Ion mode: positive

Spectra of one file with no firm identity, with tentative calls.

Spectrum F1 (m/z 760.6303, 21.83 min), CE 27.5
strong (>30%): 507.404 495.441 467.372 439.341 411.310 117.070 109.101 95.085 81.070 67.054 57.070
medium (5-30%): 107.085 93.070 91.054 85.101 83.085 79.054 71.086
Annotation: Low-mass fragments fit 117.070 C9H9+, 109.101 C8H13+, 107.085 C8H11+, 95.085 C7H11+, 93.070 C7H9+, 91.054 C7H7+, 85.101 C6H13+, 83.085 C6H11+, 81.070 C6H9+, 79.054 C6H7+, 71.086 C5H11+, 67.054 C5H7+, 57.070 C4H9+.

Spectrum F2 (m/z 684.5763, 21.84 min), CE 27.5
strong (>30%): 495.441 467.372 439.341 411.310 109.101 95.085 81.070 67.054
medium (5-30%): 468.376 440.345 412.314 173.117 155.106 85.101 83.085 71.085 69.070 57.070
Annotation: Best ion formula, uncertain: C40H78NO7+.
Peak assignments: m/z 495.441 C31H59O4+ | m/z 467.372 C28H51O5+ | m/z 439.341 C26H47O5+ | m/z 411.310 C24H43O5+ | m/z 173.117 C9H17O3+ | m/z 155.106 C9H15O2+ | m/z 109.101 C8H13+ | m/z 95.085 C7H11+ | m/z 85.101 C6H13+ | m/z 83.085 C6H11+ | m/z 81.070 C6H9+ | m/z 71.085 C5H11+ | m/z 69.070 C5H9+ | m/z 67.054 C5H7+ | m/z 57.070 C4H9+

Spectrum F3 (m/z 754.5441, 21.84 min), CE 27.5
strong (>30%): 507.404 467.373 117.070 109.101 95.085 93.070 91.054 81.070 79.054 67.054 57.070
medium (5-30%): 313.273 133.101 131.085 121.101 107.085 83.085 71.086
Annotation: Low-mass fragments fit 133.101 C10H13+, 131.085 C10H11+, 117.070 C9H9+, 109.101 C8H13+, 107.085 C8H11+, 95.085 C7H11+, 93.070 C7H9+, 91.054 C7H7+, 83.085 C6H11+, 81.070 C6H9+, 79.054 C6H7+, 71.086 C5H11+, 67.054 C5H7+, 57.070 C4H9+. Candidate ion formulas, none certain: C42H76NO10+ 0.36.

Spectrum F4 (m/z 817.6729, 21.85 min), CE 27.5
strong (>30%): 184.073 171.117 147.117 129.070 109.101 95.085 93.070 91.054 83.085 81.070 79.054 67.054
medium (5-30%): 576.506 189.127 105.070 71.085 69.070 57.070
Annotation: Low-mass fragments fit 171.117 C13H15+, 147.117 C11H15+, 129.070 C10H9+, 109.101 C8H13+, 105.070 C8H9+, 95.085 C7H11+, 93.070 C7H9+, 91.054 C7H7+, 83.085 C6H11+, 81.070 C6H9+, 79.054 C6H7+, 71.085 C5H11+, 69.070 C5H9+, 67.054 C5H7+, 57.070 C4H9+.

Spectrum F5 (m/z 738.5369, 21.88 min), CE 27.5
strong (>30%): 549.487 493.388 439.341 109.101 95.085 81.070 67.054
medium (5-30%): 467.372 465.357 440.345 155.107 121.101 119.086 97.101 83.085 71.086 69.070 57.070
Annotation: Low-mass fragments fit 155.107 C9H15O2+, 119.086 C9H11+, 109.101 C8H13+, 97.101 C7H13+, 95.085 C7H11+, 83.085 C6H11+, 81.070 C6H9+, 71.086 C5H11+, 69.070 C5H9+, 67.054 C5H7+, 57.070 C4H9+.

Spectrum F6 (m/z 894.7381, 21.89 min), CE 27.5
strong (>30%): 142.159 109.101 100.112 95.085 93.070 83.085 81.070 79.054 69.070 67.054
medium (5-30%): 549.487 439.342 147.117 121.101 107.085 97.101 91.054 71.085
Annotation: Low-mass fragments fit 147.117 C11H15+, 142.159 C9H20N+, 109.101 C8H13+, 107.085 C8H11+, 100.112 C6H14N+, 97.101 C7H13+, 95.085 C7H11+, 93.070 C7H9+, 91.054 C7H7+, 83.085 C6H11+, 81.070 C6H9+, 79.054 C6H7+, 71.085 C5H11+, 69.070 C5H9+, 67.054 C5H7+.

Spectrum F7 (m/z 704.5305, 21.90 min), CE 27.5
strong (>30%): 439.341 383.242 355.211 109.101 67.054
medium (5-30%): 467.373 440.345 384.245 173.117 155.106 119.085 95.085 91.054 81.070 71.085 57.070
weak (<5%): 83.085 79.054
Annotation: Best ion formula, uncertain: C38H74NO10+.
Peak assignments: m/z 467.373 C28H51O5+ | m/z 439.341 C26H47O5+ | m/z 383.242 C21H35O6+ | m/z 355.211 C19H31O6+ | m/z 173.117 C9H17O3+ | m/z 155.106 C9H15O2+ | m/z 119.085 C9H11+ | m/z 109.101 C8H13+ | m/z 95.085 C7H11+ | m/z 91.054 C7H7+ | m/z 83.085 C6H11+ | m/z 81.070 C6H9+ | m/z 79.054 C6H7+ | m/z 71.085 C5H11+ | m/z 67.054 C5H7+ | m/z 57.070 C4H9+

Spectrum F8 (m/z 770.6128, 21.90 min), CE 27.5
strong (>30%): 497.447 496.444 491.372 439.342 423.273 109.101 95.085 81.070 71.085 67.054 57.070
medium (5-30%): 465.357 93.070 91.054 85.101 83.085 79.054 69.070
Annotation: Low-mass fragments fit 109.101 C8H13+, 95.085 C7H11+, 93.070 C7H9+, 91.054 C7H7+, 85.101 C6H13+, 83.085 C6H11+, 81.070 C6H9+, 79.054 C6H7+, 71.085 C5H11+, 69.070 C5H9+, 67.054 C5H7+, 57.070 C4H9+.

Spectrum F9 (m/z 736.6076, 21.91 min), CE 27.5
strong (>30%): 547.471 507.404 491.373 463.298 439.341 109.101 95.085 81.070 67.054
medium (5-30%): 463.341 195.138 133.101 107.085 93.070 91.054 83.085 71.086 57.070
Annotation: Ion C44H82NO7+, likely [M+NH4]+ of C44H78O7; structure open. Confidence 0.96.
Peak assignments: m/z 547.471 C35H63O4+ | m/z 507.404 C31H55O5+ | m/z 491.373 C30H51O5+ | m/z 463.341 C28H47O5+ | m/z 439.341 C26H47O5+ | m/z 195.138 C12H19O2+ | m/z 133.101 C10H13+ | m/z 109.101 C8H13+ | m/z 107.085 C8H11+ | m/z 95.085 C7H11+ | m/z 93.070 C7H9+ | m/z 91.054 C7H7+ | m/z 83.085 C6H11+ | m/z 81.070 C6H9+ | m/z 71.086 C5H11+ | m/z 67.054 C5H7+ | m/z 57.070 C4H9+
Candidates for C44H78O7 [M+NH4]+, with the chance of each: CCC=CCCCCOC(CCCCC(=O)OCC(CO)COC(=O)CCCCCCCC=CCC=CCCCCC)OCCCCC=CCC 9% | CCCCCC=CCC=CCCCCCCCC(=O)OCC(CO)COC(=O)CCC(OCCC=CCCCCC)OCCC=CCCCCC 8% | none of these 83%

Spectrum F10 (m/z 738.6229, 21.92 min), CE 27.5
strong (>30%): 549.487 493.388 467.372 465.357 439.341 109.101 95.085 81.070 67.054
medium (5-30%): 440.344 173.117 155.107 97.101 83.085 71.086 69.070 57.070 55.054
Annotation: Best ion formula, uncertain: C44H84NO7+.
Peak assignments: m/z 549.487 C35H65O4+ | m/z 493.388 C30H53O5+ | m/z 467.372 C28H51O5+ | m/z 465.357 C28H49O5+ | m/z 439.341 C26H47O5+ | m/z 173.117 C9H17O3+ | m/z 155.107 C9H15O2+ | m/z 109.101 C8H13+ | m/z 97.101 C7H13+ | m/z 95.085 C7H11+ | m/z 83.085 C6H11+ | m/z 81.070 C6H9+ | m/z 71.086 C5H11+ | m/z 69.070 C5H9+ | m/z 67.054 C5H7+ | m/z 57.070 C4H9+ | m/z 55.054 C4H7+

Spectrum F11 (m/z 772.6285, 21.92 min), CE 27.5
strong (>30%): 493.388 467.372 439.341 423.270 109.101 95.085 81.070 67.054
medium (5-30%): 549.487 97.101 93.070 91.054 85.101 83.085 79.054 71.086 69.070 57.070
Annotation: Low-mass fragments fit 109.101 C8H13+, 97.101 C7H13+, 95.085 C7H11+, 93.070 C7H9+, 91.054 C7H7+, 85.101 C6H13+, 83.085 C6H11+, 81.070 C6H9+, 79.054 C6H7+, 71.086 C5H11+, 69.070 C5H9+, 67.054 C5H7+, 57.070 C4H9+.

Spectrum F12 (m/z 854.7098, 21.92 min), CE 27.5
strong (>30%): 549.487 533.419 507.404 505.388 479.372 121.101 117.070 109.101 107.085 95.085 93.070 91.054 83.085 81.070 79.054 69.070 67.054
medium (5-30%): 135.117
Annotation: Low-mass fragments fit 135.117 C10H15+, 117.070 C9H9+, 109.101 C8H13+, 107.085 C8H11+, 95.085 C7H11+, 93.070 C7H9+, 91.054 C7H7+, 83.085 C6H11+, 81.070 C6H9+, 79.054 C6H7+, 69.070 C5H9+, 67.054 C5H7+.

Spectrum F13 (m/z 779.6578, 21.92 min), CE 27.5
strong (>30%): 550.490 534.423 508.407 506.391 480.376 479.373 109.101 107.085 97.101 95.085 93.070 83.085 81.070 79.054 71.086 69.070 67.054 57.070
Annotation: Low-mass fragments fit 109.101 C8H13+, 107.085 C8H11+, 97.101 C7H13+, 95.085 C7H11+, 93.070 C7H9+, 83.085 C6H11+, 81.070 C6H9+, 79.054 C6H7+, 71.086 C5H11+, 69.070 C5H9+, 67.054 C5H7+, 57.070 C4H9+.

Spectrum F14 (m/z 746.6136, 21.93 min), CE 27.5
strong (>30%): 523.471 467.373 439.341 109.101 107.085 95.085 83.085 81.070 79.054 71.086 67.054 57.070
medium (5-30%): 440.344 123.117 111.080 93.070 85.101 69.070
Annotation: Low-mass fragments fit 111.080 C7H11O+, 109.101 C8H13+, 107.085 C8H11+, 95.085 C7H11+, 93.070 C7H9+, 85.101 C6H13+, 83.085 C6H11+, 81.070 C6H9+, 79.054 C6H7+, 71.086 C5H11+, 69.070 C5H9+, 67.054 C5H7+, 57.070 C4H9+.

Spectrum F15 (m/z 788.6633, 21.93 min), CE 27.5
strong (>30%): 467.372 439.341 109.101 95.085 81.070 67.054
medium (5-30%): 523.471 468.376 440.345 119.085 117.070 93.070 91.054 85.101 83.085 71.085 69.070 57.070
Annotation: Low-mass fragments fit 119.085 C9H11+, 117.070 C9H9+, 109.101 C8H13+, 95.085 C7H11+, 93.070 C7H9+, 91.054 C7H7+, 85.101 C6H13+, 83.085 C6H11+, 81.070 C6H9+, 71.085 C5H11+, 69.070 C5H9+, 67.054 C5H7+, 57.070 C4H9+.

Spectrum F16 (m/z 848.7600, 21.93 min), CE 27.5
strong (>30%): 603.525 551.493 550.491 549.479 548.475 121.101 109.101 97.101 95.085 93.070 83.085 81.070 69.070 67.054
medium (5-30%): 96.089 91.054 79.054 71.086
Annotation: Best ion formula, uncertain: C53H100NO6+.

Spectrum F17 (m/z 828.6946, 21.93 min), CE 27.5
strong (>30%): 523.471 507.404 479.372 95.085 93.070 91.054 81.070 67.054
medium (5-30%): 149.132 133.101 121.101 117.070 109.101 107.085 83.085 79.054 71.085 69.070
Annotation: Low-mass fragments fit 149.132 C11H17+, 133.101 C10H13+, 117.070 C9H9+, 109.101 C8H13+, 107.085 C8H11+, 95.085 C7H11+, 93.070 C7H9+, 91.054 C7H7+, 83.085 C6H11+, 81.070 C6H9+, 79.054 C6H7+, 71.085 C5H11+, 69.070 C5H9+, 67.054 C5H7+.

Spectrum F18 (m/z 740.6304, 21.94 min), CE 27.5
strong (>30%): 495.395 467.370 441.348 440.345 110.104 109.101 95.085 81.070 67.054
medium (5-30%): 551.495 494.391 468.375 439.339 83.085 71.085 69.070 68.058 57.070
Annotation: Best ion formula, uncertain: C44H84NO7+.

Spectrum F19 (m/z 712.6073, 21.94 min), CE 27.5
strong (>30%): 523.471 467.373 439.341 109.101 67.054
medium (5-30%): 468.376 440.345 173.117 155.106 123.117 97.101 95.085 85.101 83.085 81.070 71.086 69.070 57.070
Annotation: Best ion formula, uncertain: C42H82NO7+.
Peak assignments: m/z 523.471 C33H63O4+ | m/z 467.373 C28H51O5+ | m/z 439.341 C26H47O5+ | m/z 173.117 C9H17O3+ | m/z 155.106 C9H15O2+ | m/z 109.101 C8H13+ | m/z 97.101 C7H13+ | m/z 95.085 C7H11+ | m/z 85.101 C6H13+ | m/z 83.085 C6H11+ | m/z 81.070 C6H9+ | m/z 71.086 C5H11+ | m/z 69.070 C5H9+ | m/z 67.054 C5H7+ | m/z 57.070 C4H9+

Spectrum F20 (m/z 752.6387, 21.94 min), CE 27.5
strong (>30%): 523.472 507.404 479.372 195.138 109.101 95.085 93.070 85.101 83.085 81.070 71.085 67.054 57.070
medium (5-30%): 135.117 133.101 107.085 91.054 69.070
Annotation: Candidate ion formulas, none certain: C45H86NO7+ 0.88. If C45H86NO7+: assigned ions: 523.472 C33H63O4+, 507.404 C31H55O5+, 479.372 C29H51O5+, 195.138 C12H19O2+, 135.117 C10H15+, 133.101 C10H13+, 109.101 C8H13+, 107.085 C8H11+, 95.085 C7H11+, 93.070 C7H9+, 91.054 C7H7+, 85.101 C6H13+, 83.085 C6H11+, 81.070 C6H9+, 71.085 C5H11+, 69.070 C5H9+, 67.054 C5H7+, 57.070 C4H9+.

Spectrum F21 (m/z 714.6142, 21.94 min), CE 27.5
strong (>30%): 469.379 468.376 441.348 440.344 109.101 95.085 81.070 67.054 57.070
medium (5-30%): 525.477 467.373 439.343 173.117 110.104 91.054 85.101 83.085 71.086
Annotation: Best ion formula, uncertain: C42H82NO7+.

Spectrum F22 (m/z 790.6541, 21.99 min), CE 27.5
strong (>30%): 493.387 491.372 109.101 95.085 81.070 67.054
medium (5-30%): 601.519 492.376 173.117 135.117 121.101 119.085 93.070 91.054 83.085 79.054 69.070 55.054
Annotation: Ion C48H88NO7+, likely [M+NH4]+ of C48H84O7; structure open. Confidence 0.96.
Peak assignments: m/z 601.519 C39H69O4+ | m/z 493.387 C30H53O5+ | m/z 491.372 C30H51O5+ | m/z 173.117 C9H17O3+ | m/z 135.117 C10H15+ | m/z 119.085 C9H11+ | m/z 109.101 C8H13+ | m/z 95.085 C7H11+ | m/z 93.070 C7H9+ | m/z 91.054 C7H7+ | m/z 83.085 C6H11+ | m/z 81.070 C6H9+ | m/z 79.054 C6H7+ | m/z 69.070 C5H9+ | m/z 67.054 C5H7+ | m/z 55.054 C4H7+

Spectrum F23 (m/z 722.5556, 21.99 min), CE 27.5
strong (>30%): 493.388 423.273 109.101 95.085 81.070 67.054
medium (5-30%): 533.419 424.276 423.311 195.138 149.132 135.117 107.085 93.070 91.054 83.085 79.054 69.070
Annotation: Best ion formula, uncertain: C42H76NO8+.
Peak assignments: m/z 533.419 C33H57O5+ | m/z 493.388 C30H53O5+ | m/z 423.311 C25H43O5+ | m/z 423.273 C24H39O6+ | m/z 195.138 C12H19O2+ | m/z 149.132 C11H17+ | m/z 135.117 C10H15+ | m/z 109.101 C8H13+ | m/z 107.085 C8H11+ | m/z 95.085 C7H11+ | m/z 93.070 C7H9+ | m/z 91.054 C7H7+ | m/z 83.085 C6H11+ | m/z 81.070 C6H9+ | m/z 79.054 C6H7+ | m/z 69.070 C5H9+ | m/z 67.054 C5H7+

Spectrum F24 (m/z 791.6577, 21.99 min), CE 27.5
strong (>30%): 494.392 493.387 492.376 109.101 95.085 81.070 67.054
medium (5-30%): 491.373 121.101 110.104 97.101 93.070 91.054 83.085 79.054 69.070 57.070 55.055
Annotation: Best ion formula, uncertain: C48H88NO7+.

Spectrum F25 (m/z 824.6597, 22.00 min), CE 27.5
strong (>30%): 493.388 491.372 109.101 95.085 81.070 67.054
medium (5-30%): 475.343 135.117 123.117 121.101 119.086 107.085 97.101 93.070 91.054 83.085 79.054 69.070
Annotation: Low-mass fragments fit 135.117 C10H15+, 119.086 C9H11+, 109.101 C8H13+, 107.085 C8H11+, 97.101 C7H13+, 95.085 C7H11+, 93.070 C7H9+, 91.054 C7H7+, 83.085 C6H11+, 81.070 C6H9+, 79.054 C6H7+, 69.070 C5H9+, 67.054 C5H7+.
